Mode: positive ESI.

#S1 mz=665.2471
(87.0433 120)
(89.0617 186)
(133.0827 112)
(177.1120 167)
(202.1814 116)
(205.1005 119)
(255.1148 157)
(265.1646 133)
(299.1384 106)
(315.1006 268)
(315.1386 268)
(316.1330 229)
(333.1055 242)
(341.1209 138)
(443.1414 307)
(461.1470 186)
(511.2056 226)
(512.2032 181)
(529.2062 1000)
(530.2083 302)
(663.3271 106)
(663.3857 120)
No confident formula. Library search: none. RT 4.3 min.

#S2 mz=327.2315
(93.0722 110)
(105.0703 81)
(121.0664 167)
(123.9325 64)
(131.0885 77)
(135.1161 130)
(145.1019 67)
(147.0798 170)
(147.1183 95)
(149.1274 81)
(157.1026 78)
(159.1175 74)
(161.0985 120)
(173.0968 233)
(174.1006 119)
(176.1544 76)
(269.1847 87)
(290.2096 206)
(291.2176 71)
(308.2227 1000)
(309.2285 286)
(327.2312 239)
Best ion formula, uncertain: C22H31O2+. Some main peaks are unassigned, so the spectrum may be mixed. RT 4.4 min.

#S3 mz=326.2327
(93.0687 29)
(97.1004 32)
(106.1278 27)
(119.0854 35)
(121.0660 59) (C8H9O+)
(123.1157 40)
(124.0834 35)
(143.0978 37)
(147.0832 68)
(163.1153 41)
(167.1431 32)
(173.0928 35)
(208.1696 34)
(247.1679 62)
(248.1970 36)
(269.1978 31)
(290.1437 32)
(290.2089 222)
(291.2170 40)
(308.2229 1000) (C18H30NO3+ loss of H2O)
(309.2266 239)
(326.2326 163) (C18H32NO4+ (precursor))
The ion is C18H32NO4+. A better scan would help confirm this. Confidence 0.91. RT 4.4 min.

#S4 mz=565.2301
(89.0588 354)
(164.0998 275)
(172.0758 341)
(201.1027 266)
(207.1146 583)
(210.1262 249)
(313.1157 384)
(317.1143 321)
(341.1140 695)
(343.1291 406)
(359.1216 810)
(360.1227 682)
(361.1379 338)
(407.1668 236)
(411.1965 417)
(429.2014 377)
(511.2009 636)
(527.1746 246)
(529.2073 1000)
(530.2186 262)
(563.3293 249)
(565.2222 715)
Precursor loses 3 H2O to 511.2009. No confident formula. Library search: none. RT 4.5 min.

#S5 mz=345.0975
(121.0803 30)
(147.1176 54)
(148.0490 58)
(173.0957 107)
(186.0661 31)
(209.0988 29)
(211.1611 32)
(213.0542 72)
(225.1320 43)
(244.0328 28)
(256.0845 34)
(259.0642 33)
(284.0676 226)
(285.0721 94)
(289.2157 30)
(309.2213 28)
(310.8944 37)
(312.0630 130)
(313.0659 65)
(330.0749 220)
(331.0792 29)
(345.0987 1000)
The ion is C18H17O7+. RT 4.5 min.

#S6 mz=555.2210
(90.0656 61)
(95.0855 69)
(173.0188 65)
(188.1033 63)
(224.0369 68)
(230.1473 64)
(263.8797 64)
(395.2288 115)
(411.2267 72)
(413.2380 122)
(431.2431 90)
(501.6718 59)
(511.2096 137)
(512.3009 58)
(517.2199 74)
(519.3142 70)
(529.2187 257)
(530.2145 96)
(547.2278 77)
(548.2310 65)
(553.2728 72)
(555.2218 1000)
By mass alone: 95.0855 C7H11+. No confident formula. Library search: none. RT 4.5 min.

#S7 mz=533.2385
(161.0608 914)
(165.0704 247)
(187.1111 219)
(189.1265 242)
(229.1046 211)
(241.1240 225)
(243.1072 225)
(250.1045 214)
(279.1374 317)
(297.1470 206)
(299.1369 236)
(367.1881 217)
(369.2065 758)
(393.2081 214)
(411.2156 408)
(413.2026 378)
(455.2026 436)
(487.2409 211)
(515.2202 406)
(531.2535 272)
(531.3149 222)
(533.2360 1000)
No confident formula. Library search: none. RT 4.5 min.

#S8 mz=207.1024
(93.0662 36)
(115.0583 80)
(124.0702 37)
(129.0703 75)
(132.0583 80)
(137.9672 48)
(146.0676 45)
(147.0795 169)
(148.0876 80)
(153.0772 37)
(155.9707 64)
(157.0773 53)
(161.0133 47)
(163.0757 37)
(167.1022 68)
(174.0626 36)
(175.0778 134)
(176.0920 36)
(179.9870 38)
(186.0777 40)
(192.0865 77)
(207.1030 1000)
The ion is C12H15O3+. A better scan would help confirm this. RT 4.6 min.

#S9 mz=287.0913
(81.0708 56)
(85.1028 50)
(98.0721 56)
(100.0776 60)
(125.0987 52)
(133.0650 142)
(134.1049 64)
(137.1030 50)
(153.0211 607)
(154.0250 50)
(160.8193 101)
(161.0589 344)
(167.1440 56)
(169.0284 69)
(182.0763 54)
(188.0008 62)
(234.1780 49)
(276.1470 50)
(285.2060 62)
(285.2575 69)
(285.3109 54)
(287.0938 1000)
The ion is C16H15O5+. RT 4.7 min.

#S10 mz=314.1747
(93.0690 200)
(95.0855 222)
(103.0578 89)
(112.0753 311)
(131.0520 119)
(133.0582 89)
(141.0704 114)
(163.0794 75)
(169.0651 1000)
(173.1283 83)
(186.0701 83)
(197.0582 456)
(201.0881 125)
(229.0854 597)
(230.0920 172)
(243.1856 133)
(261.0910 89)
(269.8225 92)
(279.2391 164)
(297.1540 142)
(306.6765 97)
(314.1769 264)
The ion is C19H24NO3+. RT 4.7 min.

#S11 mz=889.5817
(147.0809 114) (C10H11O+)
(159.0817 46) (C11H11O+)
(161.0960 42) (C11H13O+)
(171.0811 110) (C12H11O+)
(173.0961 165) (C12H13O+)
(185.0960 37)
(187.1117 53) (C13H15O+)
(211.1140 68)
(223.1689 37)
(225.1272 74) (C16H17O+)
(249.1848 135) (C16H25O2+)
(253.1582 29)
(267.1756 38)
(391.2633 68) (C27H35O2+)
(407.2613 41)
(408.2607 30)
(409.2746 1000) (C27H37O3+)
(410.2782 320)
(411.2822 66)
(445.2954 359) (C27H41O5+)
(446.2961 100)
(889.5826 81) (C54H81O10+ (precursor))
Best ion formula, uncertain: C54H81O10+. Confidence 0.51. RT 4.9 min.

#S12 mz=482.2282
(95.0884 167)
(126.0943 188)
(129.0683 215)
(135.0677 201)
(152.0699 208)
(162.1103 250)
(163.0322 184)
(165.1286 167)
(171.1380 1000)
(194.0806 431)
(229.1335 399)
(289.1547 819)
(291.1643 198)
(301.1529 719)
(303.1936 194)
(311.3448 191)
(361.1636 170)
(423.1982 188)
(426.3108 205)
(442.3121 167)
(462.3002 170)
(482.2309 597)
Best ion formula, uncertain: C26H32N3O6+. A better scan would help confirm this. RT 5.0 min.

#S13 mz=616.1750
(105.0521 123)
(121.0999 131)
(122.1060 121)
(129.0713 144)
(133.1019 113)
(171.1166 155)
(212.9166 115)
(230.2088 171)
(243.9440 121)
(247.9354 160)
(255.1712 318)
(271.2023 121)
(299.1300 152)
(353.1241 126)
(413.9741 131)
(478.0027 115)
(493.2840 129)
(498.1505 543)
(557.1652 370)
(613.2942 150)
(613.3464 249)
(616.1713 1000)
By mass alone: 171.1166 C13H15+, 133.1019 C10H13+. No confident formula. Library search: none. RT 5.2 min.

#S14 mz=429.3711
(83.0857 89) (C6H11+)
(85.0685 86)
(95.0865 153) (C7H11+)
(105.0346 94) (C7H5O+)
(111.1175 107) (C8H15+)
(121.1016 142) (C9H13+)
(136.0830 86)
(147.0793 80)
(161.0958 99) (C11H13O+)
(161.1341 113)
(165.0907 1000) (C10H13O2+)
(166.0950 110)
(173.0958 223) (C12H13O+)
(177.1249 86)
(179.1073 113) (C11H15O2+)
(199.1528 99)
(211.1442 86)
(233.1915 107)
(309.2086 180)
(392.2291 91)
(409.3164 89)
(411.2933 113)
Likely formula C29H48O2 ([M+H]+, ion C29H49O2+). A better scan would help confirm this. Confidence 0.71. RT 5.5 min.
Chance of each structure for C29H48O2 [M+H]+: Cc1c(C)c2c(c(C)c1O)CCC(C)(C=CCC(C)CCCC(C)CCCC(C)C)O2, p=0.15; Cc1c(C)c2c(c(C)c1O)CCC(C)(CCCC(C)CCCC(C)CCC1CC1C)O2, p=0.04; C=C(C)C(CCC(C)CCCC(C)C)CCC1(C)CCc2c(C)c(O)c(C)c(C)c2O1, p=0.04; CCCCCCCCCCCCCC=CCC1(C)CCc2c(C)c(O)c(C)c(C)c2O1, p=0.03; something else, p=0.74

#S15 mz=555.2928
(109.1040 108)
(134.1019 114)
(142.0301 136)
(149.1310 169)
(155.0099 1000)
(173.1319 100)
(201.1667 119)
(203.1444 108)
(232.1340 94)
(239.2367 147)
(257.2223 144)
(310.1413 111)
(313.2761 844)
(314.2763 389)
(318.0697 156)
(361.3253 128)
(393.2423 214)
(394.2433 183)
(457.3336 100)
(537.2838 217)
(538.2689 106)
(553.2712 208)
Best ion formula, uncertain: C30H44NaO8+. RT 5.5 min.

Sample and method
Sample origin: Homo sapiens
Mass spectrometer: maXis impact HD
Study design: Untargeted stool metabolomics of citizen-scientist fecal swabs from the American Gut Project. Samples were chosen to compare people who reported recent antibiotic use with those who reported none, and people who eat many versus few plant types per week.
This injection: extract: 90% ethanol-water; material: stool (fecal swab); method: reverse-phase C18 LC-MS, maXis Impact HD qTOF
Project: American Gut Phase 1 - Metabolomics
